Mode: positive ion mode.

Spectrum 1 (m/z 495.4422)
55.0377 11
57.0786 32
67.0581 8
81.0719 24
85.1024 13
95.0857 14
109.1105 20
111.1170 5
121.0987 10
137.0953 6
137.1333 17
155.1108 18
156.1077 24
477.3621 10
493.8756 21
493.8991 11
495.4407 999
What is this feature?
Low-mass fragments fit 137.1333 C10H17+, 111.1170 C8H15+, 95.0857 C7H11+, 85.1024 C6H13+. No confident formula. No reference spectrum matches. Eluted at 7.9 min.

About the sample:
Organism listed for the study: Homo sapiens/Rattus norvegicus
Method: QTOF positive mode
Project: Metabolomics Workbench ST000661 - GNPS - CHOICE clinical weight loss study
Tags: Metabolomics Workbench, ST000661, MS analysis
